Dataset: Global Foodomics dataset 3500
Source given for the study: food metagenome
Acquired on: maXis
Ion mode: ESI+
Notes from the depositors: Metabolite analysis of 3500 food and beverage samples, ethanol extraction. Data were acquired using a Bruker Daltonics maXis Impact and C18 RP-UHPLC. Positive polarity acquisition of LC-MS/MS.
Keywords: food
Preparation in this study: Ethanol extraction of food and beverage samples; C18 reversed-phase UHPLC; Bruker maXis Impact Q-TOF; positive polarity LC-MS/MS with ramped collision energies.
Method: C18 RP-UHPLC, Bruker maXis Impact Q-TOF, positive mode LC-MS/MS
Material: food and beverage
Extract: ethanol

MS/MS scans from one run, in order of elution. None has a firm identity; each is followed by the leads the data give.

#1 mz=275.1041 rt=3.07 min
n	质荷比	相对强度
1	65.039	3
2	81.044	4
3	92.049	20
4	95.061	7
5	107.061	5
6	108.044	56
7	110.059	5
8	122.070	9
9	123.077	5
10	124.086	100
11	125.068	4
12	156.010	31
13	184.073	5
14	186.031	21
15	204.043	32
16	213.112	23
Ion formula probably C14H15N2O4+. A better scan would help confirm this. Much of the strong signal is not assigned to this ion.

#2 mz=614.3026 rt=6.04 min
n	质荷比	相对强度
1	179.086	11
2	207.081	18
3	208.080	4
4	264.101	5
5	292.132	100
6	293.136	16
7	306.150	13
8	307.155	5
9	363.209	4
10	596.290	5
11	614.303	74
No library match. Ranked ion formulas (unconfirmed): C27H52NO10S2+ (score 0.08, explains 100%); C30H48NO10S+ (score 0.08, explains 100%).

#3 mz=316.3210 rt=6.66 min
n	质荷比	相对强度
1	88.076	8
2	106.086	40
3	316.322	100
The ion is C19H42NO2+.

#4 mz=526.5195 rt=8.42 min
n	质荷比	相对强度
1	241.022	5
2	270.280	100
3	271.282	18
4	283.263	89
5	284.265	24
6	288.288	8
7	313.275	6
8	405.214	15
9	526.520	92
Ion formula probably C33H68NO3+. The call may need more than this one scan.
Fragment ions: 526.520 C33H68NO3+ precursor; 313.275 C19H37O3+; 288.288 C17H38NO2+; 283.263 C18H35O2+; 270.280 C17H36NO+

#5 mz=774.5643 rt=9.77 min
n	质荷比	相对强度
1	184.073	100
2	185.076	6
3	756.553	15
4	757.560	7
C42H81NO9P+; most likely C42H80NO9P as [M+H]+. No structure assigned. Class: Glycerophospholipids.
Fragment ions: 756.553 C42H79NO8P+ loss of H2O; 184.073 C5H15NO4P+

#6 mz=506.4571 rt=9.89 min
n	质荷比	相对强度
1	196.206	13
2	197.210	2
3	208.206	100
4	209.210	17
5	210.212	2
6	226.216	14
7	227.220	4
Tentatively the lipid Cer 32:3;O2 (C32H59NO3, [M+H]+).
Fragment ions: 226.216 C14H28NO+; 208.206 C14H26N+; 196.206 C13H26N+

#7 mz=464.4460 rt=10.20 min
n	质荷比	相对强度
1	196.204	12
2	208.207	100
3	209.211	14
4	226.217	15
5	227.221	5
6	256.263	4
Likely the lipid Cer 30:1;O2 (C30H59NO3, [M+H-H2O]+).
Fragment ions: 226.217 C14H28NO+; 208.207 C14H26N+

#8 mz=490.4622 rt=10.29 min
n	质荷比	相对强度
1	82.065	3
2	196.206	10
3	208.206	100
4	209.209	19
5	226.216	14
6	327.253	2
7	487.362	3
Tentatively the lipid Cer 32:2;O2 (C32H61NO3, [M+H-H2O]+).
Fragment ions: 226.216 C14H28NO+; 208.206 C14H26N+; 196.206 C13H26N+

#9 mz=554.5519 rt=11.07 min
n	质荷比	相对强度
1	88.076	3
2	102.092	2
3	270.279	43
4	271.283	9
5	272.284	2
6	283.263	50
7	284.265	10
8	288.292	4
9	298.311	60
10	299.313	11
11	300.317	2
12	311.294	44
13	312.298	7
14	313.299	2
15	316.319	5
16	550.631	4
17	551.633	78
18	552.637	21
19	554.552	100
The ion is C35H72NO3+.
Fragment ions: 554.552 C35H72NO3+ precursor; 316.319 C19H42NO2+; 311.294 C20H39O2+; 298.311 C19H40NO+; 283.263 C18H35O2+; 270.279 C17H36NO+

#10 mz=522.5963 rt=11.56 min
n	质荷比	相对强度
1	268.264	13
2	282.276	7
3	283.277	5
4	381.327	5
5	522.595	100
The ion is C36H76N+.

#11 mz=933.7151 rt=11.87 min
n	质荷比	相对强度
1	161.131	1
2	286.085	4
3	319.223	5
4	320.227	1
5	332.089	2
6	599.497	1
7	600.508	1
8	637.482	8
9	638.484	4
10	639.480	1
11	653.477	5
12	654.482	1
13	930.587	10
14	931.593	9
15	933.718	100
Ion formula probably C57H98NaO8+. A better scan would help confirm this.
Fragment ions: 933.718 C57H98NaO8+ precursor; 599.497 C37H68NaO4+; 332.089 C17H16O7+•; 319.223 C18H32NaO3+; 286.085 C16H14O5+•

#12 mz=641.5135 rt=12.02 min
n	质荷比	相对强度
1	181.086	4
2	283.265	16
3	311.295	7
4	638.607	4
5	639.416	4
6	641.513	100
Ion formula probably C39H70NaO5+.
Fragment ions: 641.513 C39H70NaO5+ precursor; 311.295 C20H39O2+; 283.265 C18H35O2+; 181.086 C10H13O3+

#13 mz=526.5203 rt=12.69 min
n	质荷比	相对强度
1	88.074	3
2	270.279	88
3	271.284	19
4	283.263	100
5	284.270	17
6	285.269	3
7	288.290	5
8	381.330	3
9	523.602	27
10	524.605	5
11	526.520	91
Ion formula probably C33H68NO3+. The call may need more than this one scan.
Fragment ions: 526.520 C33H68NO3+ precursor; 288.290 C17H38NO2+; 283.263 C18H35O2+; 270.279 C17H36NO+
